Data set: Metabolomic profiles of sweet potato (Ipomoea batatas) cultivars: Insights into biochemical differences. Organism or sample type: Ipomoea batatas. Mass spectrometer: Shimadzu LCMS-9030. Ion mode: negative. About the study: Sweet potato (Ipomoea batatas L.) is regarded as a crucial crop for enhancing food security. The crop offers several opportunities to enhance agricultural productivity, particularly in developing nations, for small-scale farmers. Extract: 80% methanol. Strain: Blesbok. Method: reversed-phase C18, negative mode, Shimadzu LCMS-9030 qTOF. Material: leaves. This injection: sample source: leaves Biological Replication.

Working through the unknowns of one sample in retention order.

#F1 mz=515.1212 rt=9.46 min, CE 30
179.035  100.0 <C9H7O4->; 191.055  99.4 <C7H11O6->
What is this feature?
[M-H]- of C25H24O12: Isochlorogenic acid A, O=C(C=Cc1ccc(O)c(O)c1)OC1CC(O)(C(=O)O)CC(OC(=O)C=Cc2ccc(O)c(O)c2)C1O, or an isomer much like it. Confidence 0.94.
Chance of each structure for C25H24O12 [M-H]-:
  Isochlorogenic acid A, O=C(C=Cc1ccc(O)c(O)c1)OC1CC(O)(C(=O)O)CC(OC(=O)C=Cc2ccc(O)c(O)c2)C1O, p=0.32
  Cynarin, O=C(C=Cc1ccc(O)c(O)c1)OC1CC(OC(=O)C=Cc2ccc(O)c(O)c2)(C(=O)O)CC(O)C1O, p=0.25
  3,4-di-O-caffeoylquinic acid, O=C(C=Cc1ccc(O)c(O)c1)OC1CC(O)(C(=O)O)CC(O)C1OC(=O)C=Cc1ccc(O)c(O)c1, p=0.19
  O=C(C=Cc1ccc(O)c(O)c1)OC1CC(OC(=O)C=Cc2ccc(O)c(O)c2)C(O)C(O)(C(=O)O)C1, p=0.05
  1,4-Dicaffeoylquinic acid, O=C(C=Cc1ccc(O)c(O)c1)OC1C(O)CC(OC(=O)C=Cc2ccc(O)c(O)c2)(C(=O)O)CC1O, p=0.05
  something else, p=0.14

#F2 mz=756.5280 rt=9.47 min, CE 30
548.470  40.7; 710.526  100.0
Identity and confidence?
Best ion formula, uncertain: C41H74NO11-. This scan alone may not settle the call.

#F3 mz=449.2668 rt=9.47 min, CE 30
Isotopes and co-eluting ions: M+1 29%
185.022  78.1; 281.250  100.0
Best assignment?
The ion is C22H42O7P-. This scan alone may not settle the call.

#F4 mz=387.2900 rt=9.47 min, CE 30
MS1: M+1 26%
117.034  26.0 <C8H5O->; 118.042  20.6 <C8H6O-•>; 119.049  16.9 <C8H7O->
145.029  64.4 <C9H5O2->; 163.041  11.7; 387.292  100.0 <precursor>
Annotation?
[M-H]- of C25H40O3; probably Hexadecyl 3-(4-hydroxyphenyl)prop-2-enoate, CCCCCCCCCCCCCCCCOC(=O)C=Cc1ccc(O)cc1 or a near isomer. Confidence 0.73.
Chance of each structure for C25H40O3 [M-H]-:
  Hexadecyl 3-(4-hydroxyphenyl)prop-2-enoate, CCCCCCCCCCCCCCCCOC(=O)C=Cc1ccc(O)cc1, p=0.73
  octyl 3-(4-octoxyphenyl)prop-2-enoate, CCCCCCCCOC(=O)C=Cc1ccc(OCCCCCCCC)cc1, p=0.03
  something else, p=0.24

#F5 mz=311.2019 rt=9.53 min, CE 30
149.098  100.0 <C10H13O->; 183.012  46.1
Annotation?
C21H27O2-; most likely C21H28O2 as [M-H]-. No structure assigned. Likely class: Benzene and substituted derivatives. Confidence 0.78.
Chance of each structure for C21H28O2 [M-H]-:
  2-[(3,5-diethyl-2-hydroxyphenyl)methyl]-4,6-diethylphenol, CCc1cc(CC)c(O)c(Cc2cc(CC)cc(CC)c2O)c1, p=0.10
  Cc1cc(Cc2cc(C)c(C(C)C)cc2O)c(O)cc1C(C)C, p=0.07
  2-tert-butyl-6-[(3-tert-butyl-2-hydroxyphenyl)methyl]phenol, CC(C)(C)c1cccc(Cc2cccc(C(C)(C)C)c2O)c1O, p=0.06
  4-tert-butyl-2-[(5-tert-butyl-2-hydroxyphenyl)methyl]phenol, CC(C)(C)c1ccc(O)c(Cc2cc(C(C)(C)C)ccc2O)c1, p=0.06
  something else, p=0.71

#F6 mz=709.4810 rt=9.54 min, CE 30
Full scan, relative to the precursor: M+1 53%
277.216  16.2 <C18H29O2->; 279.232  100.0 <C18H31O2->; 281.247  26.7
Identity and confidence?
C40H70O8P-; most likely C40H71O8P as [M-H]-. No structure assigned. Confidence 0.98.
Chance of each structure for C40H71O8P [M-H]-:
  CCC=CCC=CCC=CCCCCCCCC(=O)OC(COC(=O)CCCCCCCC=CCCCCCCCC)COP(=O)(O)OC, p=0.25
  CCC=CCC=CCC=CCCCCCCCCCC(=O)OC(COC(=O)CCCCCCCC=CCCCCCC)COP(=O)(O)OC, p=0.07
  CCCCC=CCC=CCCCCCCCC(=O)OCC(COP(=O)(O)OCC)OC(=O)CCCCCCCC=CCC=CCCCCC, p=0.06
  CCCC=CCC=CCCCCCCCC(=O)OCC(COP(=O)(O)OCCC)OC(=O)CCCCCCCC=CCC=CCCCCC, p=0.04
  something else, p=0.58

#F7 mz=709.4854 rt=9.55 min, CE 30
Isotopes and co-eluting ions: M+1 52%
279.232  100.0 <C18H31O2->; 281.248  24.4 <C18H33O2->
Identity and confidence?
C40H70O8P-; most likely C40H71O8P as [M-H]-. No structure assigned. Likely class: Glycerophospholipids. Confidence 0.98.
Chance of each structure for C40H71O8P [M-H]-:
  CCC=CCC=CCC=CCCCCCCCC(=O)OC(COC(=O)CCCCCCCC=CCCCCCCCC)COP(=O)(O)OC, p=0.25
  CCC=CCC=CCC=CCCCCCCCCCC(=O)OC(COC(=O)CCCCCCCC=CCCCCCC)COP(=O)(O)OC, p=0.07
  CCCCC=CCC=CCCCCCCCC(=O)OCC(COP(=O)(O)OCC)OC(=O)CCCCCCCC=CCC=CCCCCC, p=0.06
  CCCC=CCC=CCCCCCCCC(=O)OCC(COP(=O)(O)OCCC)OC(=O)CCCCCCCC=CCC=CCCCCC, p=0.04
  something else, p=0.58

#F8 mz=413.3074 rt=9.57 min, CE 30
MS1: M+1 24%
117.034  16.2 <C8H5O->; 118.042  20.3 <C8H6O-•>; 119.049  19.8 <C8H7O->
145.029  53.2 <C9H5O2->; 163.039  9.8; 247.846  6.9
413.308  100.0 <precursor>
What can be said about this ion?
Tentatively [(Z)-octadec-9-enyl] (E)-3-(4-hydroxyphenyl)prop-2-enoate, CCCCCCCCC=CCCCCCCCCOC(=O)C=Cc1ccc(O)cc1 or a related isomer (C27H42O3, [M-H]-). Likely class: Cinnamic acids and derivatives. Confidence 0.63.
Chance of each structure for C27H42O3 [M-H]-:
  [(Z)-octadec-9-enyl] (E)-3-(4-hydroxyphenyl)prop-2-enoate, CCCCCCCCC=CCCCCCCCCOC(=O)C=Cc1ccc(O)cc1, p=0.63
  something else, p=0.37

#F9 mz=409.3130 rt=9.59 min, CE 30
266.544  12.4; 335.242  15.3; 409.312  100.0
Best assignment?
The ion is C28H41O2-. This scan alone may not settle the call.

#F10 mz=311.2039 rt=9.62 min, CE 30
149.097  100.0 <C10H13O->; 183.011  27.4
Best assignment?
C21H27O2-; most likely C21H28O2 as [M-H]-. No structure assigned. Likely class: Benzene and substituted derivatives. Confidence 0.78.
Chance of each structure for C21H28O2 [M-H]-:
  2-[(3,5-diethyl-2-hydroxyphenyl)methyl]-4,6-diethylphenol, CCc1cc(CC)c(O)c(Cc2cc(CC)cc(CC)c2O)c1, p=0.10
  Cc1cc(Cc2cc(C)c(C(C)C)cc2O)c(O)cc1C(C)C, p=0.07
  2-tert-butyl-6-[(3-tert-butyl-2-hydroxyphenyl)methyl]phenol, CC(C)(C)c1cccc(Cc2cccc(C(C)(C)C)c2O)c1O, p=0.06
  4-tert-butyl-2-[(5-tert-butyl-2-hydroxyphenyl)methyl]phenol, CC(C)(C)c1ccc(O)c(Cc2cc(C(C)(C)C)ccc2O)c1, p=0.06
  something else, p=0.71

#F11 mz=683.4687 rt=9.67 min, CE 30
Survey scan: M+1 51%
255.232  44.7 <C16H31O2->; 277.217  100.0 <C18H29O2->
Annotation?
C38H68O8P-; most likely C38H69O8P as [M-H]-. No structure assigned. Confidence 0.98.
Chance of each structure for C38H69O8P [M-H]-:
  CCCCCC=CCC=CCC=CCCCCC(=O)OC(COC(=O)CCCCCCCCCCCCCCC)COP(=O)(O)OC (in silico), p=0.10
  CCC=CCC=CCC=CCCCCCCCC(=O)OCC(COP(=O)(O)OC)OC(=O)CCCCCCCCCCCCCCC (in silico), p=0.07
  something else, p=0.83

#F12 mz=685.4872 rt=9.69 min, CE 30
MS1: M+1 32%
255.234  46.8; 279.233  100.0 <C18H31O2->
What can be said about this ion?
C38H70O8P-; most likely C38H71O8P as [M-H]-. No structure assigned. Confidence 0.98.
Chance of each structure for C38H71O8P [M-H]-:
  CCCCCC=CCC=CCCCCCCCC(=O)OC(COC(=O)CCCCCCCCCCCCCCC)COP(=O)(O)OC, p=0.30
  CCCCCC=CCC=CCCCCCCCC(=O)OCC(COP(=O)(O)OC)OC(=O)CCCCCCCCCCCCCCC (in silico), p=0.04
  something else, p=0.66

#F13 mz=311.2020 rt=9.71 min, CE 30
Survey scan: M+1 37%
149.096  100.0 <C10H13O->; 183.013  41.5
What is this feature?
C21H27O2-; most likely C21H28O2 as [M-H]-. No structure assigned. Confidence 0.78.
Chance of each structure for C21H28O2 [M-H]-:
  2-[(3,5-diethyl-2-hydroxyphenyl)methyl]-4,6-diethylphenol, CCc1cc(CC)c(O)c(Cc2cc(CC)cc(CC)c2O)c1, p=0.10
  Cc1cc(Cc2cc(C)c(C(C)C)cc2O)c(O)cc1C(C)C, p=0.07
  2-tert-butyl-6-[(3-tert-butyl-2-hydroxyphenyl)methyl]phenol, CC(C)(C)c1cccc(Cc2cccc(C(C)(C)C)c2O)c1O, p=0.06
  4-tert-butyl-2-[(5-tert-butyl-2-hydroxyphenyl)methyl]phenol, CC(C)(C)c1ccc(O)c(Cc2cc(C(C)(C)C)ccc2O)c1, p=0.06
  something else, p=0.71

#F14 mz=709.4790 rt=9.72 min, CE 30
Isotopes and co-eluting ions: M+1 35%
114.142  11.5; 277.219  22.9; 279.233  100.0 <C18H31O2->
What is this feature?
C40H70O8P-; most likely C40H71O8P as [M-H]-. No structure assigned. This scan alone may not settle the call. Confidence 0.75.
Chance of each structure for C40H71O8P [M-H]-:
  CCCCCC=CCC=CCCCCCCCC(=O)OCC(COP(=O)(O)OC)OC(=O)CCCCCCCC=CCC=CCCCCC, p=0.23
  CCCCC=CCC=CCCCCCCCC(=O)OCC(COP(=O)(O)OCC)OC(=O)CCCCCCCC=CCC=CCCCCC, p=0.11
  CCCC=CCC=CCCCCCCCC(=O)OCC(COP(=O)(O)OCCC)OC(=O)CCCCCCCC=CCC=CCCCCC, p=0.04
  something else, p=0.62

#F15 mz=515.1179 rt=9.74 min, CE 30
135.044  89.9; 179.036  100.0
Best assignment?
The ion is C25H23O12-. This scan alone may not settle the call.

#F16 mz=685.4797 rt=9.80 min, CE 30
255.228  25.2; 279.233  100.0 <C18H31O2->
Best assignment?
C38H70O8P-; most likely C38H71O8P as [M-H]-. No structure assigned. Likely class: Glycerophospholipids. Confidence 0.98.
Chance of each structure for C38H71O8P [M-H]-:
  CCCCCC=CCC=CCCCCCCCC(=O)OC(COC(=O)CCCCCCCCCCCCCCC)COP(=O)(O)OC, p=0.30
  CCCCCC=CCC=CCCCCCCCC(=O)OCC(COP(=O)(O)OC)OC(=O)CCCCCCCCCCCCCCC (in silico), p=0.04
  something else, p=0.66

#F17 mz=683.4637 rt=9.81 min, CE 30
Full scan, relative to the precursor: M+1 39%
255.230  25.9; 277.217  100.0 <C18H29O2->
Best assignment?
C38H68O8P-; most likely C38H69O8P as [M-H]-. No structure assigned. Likely class: Glycerophospholipids. Confidence 0.98.
Chance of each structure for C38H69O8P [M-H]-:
  CCC=CCC=CCC=CCCCCCCCC(=O)OC(COC(=O)CCCCCCCCCCCCCCC)COP(=O)(O)OC, p=0.28
  CCC=CCC=CCC=CCCCCCCCC(=O)OCC(COP(=O)(O)OC)OC(=O)CCCCCCCCCCCCCCC (in silico), p=0.04
  something else, p=0.68

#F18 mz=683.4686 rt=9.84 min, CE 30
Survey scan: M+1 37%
255.234  41.7 <C16H31O2->; 277.218  100.0 <C18H29O2->; 277.682  5.9
Annotation?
C38H68O8P-; most likely C38H69O8P as [M-H]-. No structure assigned. Likely class: Glycerophospholipids. Confidence 0.98.
Chance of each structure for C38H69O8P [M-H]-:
  CCCCCC=CCC=CCC=CCCCCC(=O)OC(COC(=O)CCCCCCCCCCCCCCC)COP(=O)(O)OC (in silico), p=0.10
  CCC=CCC=CCC=CCCCCCCCC(=O)OCC(COP(=O)(O)OC)OC(=O)CCCCCCCCCCCCCCC (in silico), p=0.07
  something else, p=0.83

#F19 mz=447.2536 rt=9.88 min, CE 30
279.232  100.0 <C18H31O2->; 367.843  7.7
Identity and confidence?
Tentatively CCCCCC=CCC=CCCCCCCCC(=O)OCC(O)COP(=O)(O)OC or a related isomer (C22H41O7P, [M-H]-). This scan alone may not settle the call. Confidence 0.51.
Chance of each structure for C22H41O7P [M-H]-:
  CCCCCC=CCC=CCCCCCCCC(=O)OCC(O)COP(=O)(O)OC, p=0.51
  CCCCCC=CCC=CCCCCCCCC(=O)OC(CO)COP(=O)(O)OC (in silico), p=0.05
  something else, p=0.44
